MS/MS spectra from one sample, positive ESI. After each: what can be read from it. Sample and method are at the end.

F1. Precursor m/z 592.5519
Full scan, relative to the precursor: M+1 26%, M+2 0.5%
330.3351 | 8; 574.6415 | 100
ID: Reads as inorganic or metal-containing ion. This scan alone may not settle the call. Elutes at 101.1 min. Collision energy 35.

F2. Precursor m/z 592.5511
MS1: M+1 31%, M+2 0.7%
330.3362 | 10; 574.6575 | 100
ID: Reads as inorganic or metal-containing ion. This scan alone may not settle the call. Elutes at 101.2 min. Collision energy 35.

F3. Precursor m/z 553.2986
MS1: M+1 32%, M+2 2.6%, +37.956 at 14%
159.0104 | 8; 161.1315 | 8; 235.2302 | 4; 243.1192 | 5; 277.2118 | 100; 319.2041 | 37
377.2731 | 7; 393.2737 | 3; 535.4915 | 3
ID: Formula candidates: C27H46N4O4PS+ (88% of fragment height). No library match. Elutes at 102.3 min. Collision energy 35.

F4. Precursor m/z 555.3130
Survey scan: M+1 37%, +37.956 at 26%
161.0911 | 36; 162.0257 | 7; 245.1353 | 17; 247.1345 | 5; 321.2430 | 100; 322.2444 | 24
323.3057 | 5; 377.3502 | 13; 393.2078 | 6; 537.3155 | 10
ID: No confident formula. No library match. Elutes at 102.9 min. Collision energy 35.

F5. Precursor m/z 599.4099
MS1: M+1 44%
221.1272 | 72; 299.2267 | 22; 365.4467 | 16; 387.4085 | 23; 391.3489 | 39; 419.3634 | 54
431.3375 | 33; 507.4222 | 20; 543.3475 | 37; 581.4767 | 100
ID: Neutral losses: C4H8 to 543.3475. No confident formula. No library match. Elutes at 103.3 min. Collision energy 35.

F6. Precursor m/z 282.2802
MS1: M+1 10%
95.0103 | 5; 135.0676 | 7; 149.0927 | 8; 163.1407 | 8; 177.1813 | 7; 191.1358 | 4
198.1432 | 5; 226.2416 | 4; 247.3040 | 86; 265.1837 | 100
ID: Ion formula probably C18H36NO+. This scan alone may not settle the call. Some main peaks are unassigned, so the spectrum may be mixed. Elutes at 104.7 min. Collision energy 35.

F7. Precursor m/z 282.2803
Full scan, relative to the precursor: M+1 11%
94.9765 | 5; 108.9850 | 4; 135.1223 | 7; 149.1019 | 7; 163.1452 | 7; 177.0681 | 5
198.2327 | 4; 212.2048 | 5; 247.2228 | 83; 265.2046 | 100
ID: Ion formula probably C18H36NO+. This scan alone may not settle the call. Some main peaks are unassigned, so the spectrum may be mixed. Elutes at 104.8 min. Collision energy 35.

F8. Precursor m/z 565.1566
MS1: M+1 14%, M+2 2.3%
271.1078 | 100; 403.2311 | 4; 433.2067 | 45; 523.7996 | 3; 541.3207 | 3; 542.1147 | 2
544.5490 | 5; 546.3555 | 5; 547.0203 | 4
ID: Ion formula probably C26H29O14+. This scan alone may not settle the call. Some main peaks are unassigned, so the spectrum may be mixed. Elutes at 105.3 min. Collision energy 35.

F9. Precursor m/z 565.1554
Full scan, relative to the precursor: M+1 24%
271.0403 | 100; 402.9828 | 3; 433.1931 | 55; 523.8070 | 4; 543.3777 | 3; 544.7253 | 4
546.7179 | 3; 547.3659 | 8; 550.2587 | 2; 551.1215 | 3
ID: Ion formula probably C26H29O14+. This scan alone may not settle the call. Elutes at 105.3 min. Collision energy 35.

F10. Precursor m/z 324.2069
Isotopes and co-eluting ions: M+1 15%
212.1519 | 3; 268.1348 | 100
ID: Ion formula probably C20H26N3O+. This scan alone may not settle the call. Some main peaks are unassigned, so the spectrum may be mixed. Elutes at 105.4 min. Collision energy 35.

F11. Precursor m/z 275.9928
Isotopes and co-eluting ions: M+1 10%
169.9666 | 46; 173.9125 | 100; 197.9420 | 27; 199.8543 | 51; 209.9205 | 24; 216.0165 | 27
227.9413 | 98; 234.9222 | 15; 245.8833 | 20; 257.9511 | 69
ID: Reads as inorganic or metal-containing ion. Elutes at 105.4 min. Collision energy 35.

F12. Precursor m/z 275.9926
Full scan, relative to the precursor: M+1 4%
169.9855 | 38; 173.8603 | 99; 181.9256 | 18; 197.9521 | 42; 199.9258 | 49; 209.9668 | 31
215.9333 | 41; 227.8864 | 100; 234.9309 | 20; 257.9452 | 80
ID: Reads as inorganic or metal-containing ion. Elutes at 105.4 min. Collision energy 35.

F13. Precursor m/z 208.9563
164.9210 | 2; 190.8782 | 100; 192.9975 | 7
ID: Reads as inorganic or metal-containing ion. Elutes at 105.5 min. Collision energy 35.

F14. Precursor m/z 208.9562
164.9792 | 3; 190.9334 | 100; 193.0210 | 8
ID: Reads as inorganic or metal-containing ion. Elutes at 105.5 min. Collision energy 35.

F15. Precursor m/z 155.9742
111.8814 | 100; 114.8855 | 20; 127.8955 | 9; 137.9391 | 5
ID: Reads as inorganic or metal-containing ion. Elutes at 105.6 min. Collision energy 35.

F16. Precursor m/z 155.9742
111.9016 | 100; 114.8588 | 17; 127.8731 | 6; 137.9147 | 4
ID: Reads as inorganic or metal-containing ion. Elutes at 105.8 min. Collision energy 35.

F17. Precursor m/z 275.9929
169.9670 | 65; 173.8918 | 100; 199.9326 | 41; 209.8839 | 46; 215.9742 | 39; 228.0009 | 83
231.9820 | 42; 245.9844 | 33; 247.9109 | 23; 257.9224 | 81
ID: Reads as inorganic or metal-containing ion. Elutes at 105.9 min. Collision energy 35.

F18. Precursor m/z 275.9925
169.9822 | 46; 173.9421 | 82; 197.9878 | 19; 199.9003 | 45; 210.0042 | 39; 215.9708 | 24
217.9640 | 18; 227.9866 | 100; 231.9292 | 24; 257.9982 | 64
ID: Reads as inorganic or metal-containing ion. Elutes at 105.9 min. Collision energy 35.

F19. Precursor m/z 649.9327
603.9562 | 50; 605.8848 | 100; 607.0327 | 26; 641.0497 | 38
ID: Reads as inorganic or metal-containing ion. Elutes at 106.0 min. Collision energy 35.

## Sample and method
Listed for the study as a whole: Petroselinum crispum, blank sample
MS platform: LTQ-FT (Thermo Fisher Scientific)
Sample: cultivar: Paramount; treatment: cultivation shelf grown, 34S labeled; organism: Petroselinum crispum
Data set: LC-MS analysis of parsley
